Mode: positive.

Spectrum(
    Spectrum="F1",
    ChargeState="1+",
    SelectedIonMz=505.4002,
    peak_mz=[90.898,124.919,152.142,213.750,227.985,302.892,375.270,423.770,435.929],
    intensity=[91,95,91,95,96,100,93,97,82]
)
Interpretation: Tentative composition C30H53N2O4+. A better scan would help confirm this. Retention time: 20.9 min.

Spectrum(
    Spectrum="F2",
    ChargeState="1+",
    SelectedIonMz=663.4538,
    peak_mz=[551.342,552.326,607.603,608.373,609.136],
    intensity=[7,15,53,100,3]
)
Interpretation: The ion is C42H64O4P+. A better scan would help confirm this. Some main peaks are unassigned, so the spectrum may be mixed. Retention time: 21.0 min.

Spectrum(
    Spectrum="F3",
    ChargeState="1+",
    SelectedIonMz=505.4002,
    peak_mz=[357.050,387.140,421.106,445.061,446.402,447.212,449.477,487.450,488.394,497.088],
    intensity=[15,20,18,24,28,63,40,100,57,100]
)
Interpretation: Tentative composition C30H53N2O4+. A better scan would help confirm this. Retention time: 20.9 min.

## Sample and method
Species: Homo sapiens
Mass spectrometer: LTQ Velos ETD
Clinical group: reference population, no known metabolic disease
Method: LC-MS/MS lipidomics, positive mode
Material: cerebrospinal fluid
Project: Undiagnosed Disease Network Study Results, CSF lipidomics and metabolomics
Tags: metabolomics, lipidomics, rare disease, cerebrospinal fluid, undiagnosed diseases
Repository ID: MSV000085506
